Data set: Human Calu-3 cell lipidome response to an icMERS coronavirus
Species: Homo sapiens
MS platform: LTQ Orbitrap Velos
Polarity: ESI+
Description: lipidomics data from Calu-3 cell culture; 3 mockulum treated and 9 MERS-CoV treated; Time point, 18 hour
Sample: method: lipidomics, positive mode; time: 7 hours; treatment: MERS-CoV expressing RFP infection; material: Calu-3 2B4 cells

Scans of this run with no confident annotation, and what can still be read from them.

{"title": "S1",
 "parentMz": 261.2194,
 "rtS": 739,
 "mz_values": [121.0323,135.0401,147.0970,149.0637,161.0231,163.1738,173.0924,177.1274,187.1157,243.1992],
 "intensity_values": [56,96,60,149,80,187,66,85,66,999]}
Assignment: Composition C18H29O+; not identified further. A better scan would help confirm this. Some main peaks are unassigned, so the spectrum may be mixed.

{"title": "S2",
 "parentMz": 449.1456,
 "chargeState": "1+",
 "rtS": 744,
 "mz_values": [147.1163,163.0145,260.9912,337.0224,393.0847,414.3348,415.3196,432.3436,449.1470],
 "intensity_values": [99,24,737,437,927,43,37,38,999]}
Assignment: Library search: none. Formula candidates: C20H25N4O6S+ 0.63. Top candidate: [M+H]+ of C20H24N4O6S. If C20H25N4O6S+: peaks explained: 393.0847 C16H17N4O6S+, 337.0224 C12H9N4O6S+, 260.9912 C6H5N4O6S+, 147.1163 C11H15+. Neutral losses: C4H8 to 393.0847.

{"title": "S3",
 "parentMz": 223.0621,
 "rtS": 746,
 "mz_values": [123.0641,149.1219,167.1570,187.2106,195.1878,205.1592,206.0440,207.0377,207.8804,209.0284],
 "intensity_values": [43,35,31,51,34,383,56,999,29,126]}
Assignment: Likely siloxane background ion. A better scan would help confirm this. (p = 0.93)

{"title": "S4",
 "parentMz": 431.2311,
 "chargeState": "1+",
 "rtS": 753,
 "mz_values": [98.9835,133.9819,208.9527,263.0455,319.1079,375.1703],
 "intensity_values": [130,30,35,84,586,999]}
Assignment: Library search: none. Formula candidates: C25H36O4P+ 0.47. Neutral losses: C4H8 to 375.1703.

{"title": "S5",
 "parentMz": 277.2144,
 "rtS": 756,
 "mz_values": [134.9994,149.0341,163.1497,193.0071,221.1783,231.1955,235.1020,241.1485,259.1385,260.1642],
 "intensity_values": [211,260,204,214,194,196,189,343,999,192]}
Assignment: Best ion formula, uncertain: C18H29O2+. A better scan would help confirm this. Some main peaks are unassigned, so the spectrum may be mixed.

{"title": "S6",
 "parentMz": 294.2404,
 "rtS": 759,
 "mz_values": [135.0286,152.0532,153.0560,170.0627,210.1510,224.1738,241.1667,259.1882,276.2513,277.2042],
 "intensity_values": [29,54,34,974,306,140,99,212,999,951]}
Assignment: Composition C18H32NO2+; not identified further. A better scan would help confirm this. Some main peaks are unassigned, so the spectrum may be mixed.

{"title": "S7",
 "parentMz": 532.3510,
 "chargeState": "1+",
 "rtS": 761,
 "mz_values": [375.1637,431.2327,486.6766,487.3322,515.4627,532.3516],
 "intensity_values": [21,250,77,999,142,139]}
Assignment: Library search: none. Formula candidates: C31H51NO4P+ 0.11. Neutral losses: CH3NO to 487.3322.

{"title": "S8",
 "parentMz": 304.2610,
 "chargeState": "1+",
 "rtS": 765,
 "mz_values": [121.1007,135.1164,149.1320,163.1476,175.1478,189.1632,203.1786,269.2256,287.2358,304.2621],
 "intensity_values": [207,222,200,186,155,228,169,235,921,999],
 "label": ["C9H13+","C10H15+","C11H17+","C12H19+","C13H19+","C14H21+","C15H23+","C20H29+","C20H31O+","C20H34NO+ precursor"]}
Assignment: C20H34NO+; most likely C20H33NO as [M+H]+. No structure assigned. Class: Fatty Acyls. (p = 0.96)

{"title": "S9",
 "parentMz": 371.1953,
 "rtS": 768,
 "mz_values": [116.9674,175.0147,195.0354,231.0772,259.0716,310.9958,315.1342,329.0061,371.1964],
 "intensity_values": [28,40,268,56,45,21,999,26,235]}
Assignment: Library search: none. Formula candidates: C19H32O5P+ 0.34. Neutral losses: C4H8 to 315.1342.

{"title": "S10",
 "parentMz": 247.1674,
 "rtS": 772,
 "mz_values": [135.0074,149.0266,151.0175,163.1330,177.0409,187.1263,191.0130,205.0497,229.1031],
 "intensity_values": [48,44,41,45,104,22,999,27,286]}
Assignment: Composition C16H23O2+; not identified further. A better scan would help confirm this. Some main peaks are unassigned, so the spectrum may be mixed.

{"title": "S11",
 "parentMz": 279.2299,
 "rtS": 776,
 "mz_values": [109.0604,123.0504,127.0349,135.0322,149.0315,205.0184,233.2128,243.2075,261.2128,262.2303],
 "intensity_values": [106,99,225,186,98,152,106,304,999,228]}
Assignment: Best ion formula, uncertain: C18H31O2+. Some main peaks are unassigned, so the spectrum may be mixed.

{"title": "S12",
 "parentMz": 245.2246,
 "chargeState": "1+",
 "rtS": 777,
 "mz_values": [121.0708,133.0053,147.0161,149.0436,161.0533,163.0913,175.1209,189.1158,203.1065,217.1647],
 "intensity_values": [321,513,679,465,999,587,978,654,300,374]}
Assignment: Composition C18H29+; not identified further. A better scan would help confirm this. Some main peaks are unassigned, so the spectrum may be mixed.

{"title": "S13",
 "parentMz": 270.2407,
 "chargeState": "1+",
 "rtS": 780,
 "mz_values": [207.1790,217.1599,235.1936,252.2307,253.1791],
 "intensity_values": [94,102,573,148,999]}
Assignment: Composition C16H32NO2+; not identified further. Some main peaks are unassigned, so the spectrum may be mixed.

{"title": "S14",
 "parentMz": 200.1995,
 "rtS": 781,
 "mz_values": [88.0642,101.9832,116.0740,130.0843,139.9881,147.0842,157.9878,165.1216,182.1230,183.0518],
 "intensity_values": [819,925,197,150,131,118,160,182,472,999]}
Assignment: Best ion formula, uncertain: C12H26NO+. Some main peaks are unassigned, so the spectrum may be mixed.

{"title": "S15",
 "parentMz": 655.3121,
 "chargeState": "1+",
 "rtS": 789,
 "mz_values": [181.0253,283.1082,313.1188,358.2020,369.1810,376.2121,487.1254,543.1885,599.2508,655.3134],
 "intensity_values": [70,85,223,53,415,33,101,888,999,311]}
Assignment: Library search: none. Formula candidates: C40H44N2NaO5+ 0.20. Neutral losses: C4H8 to 599.2508.
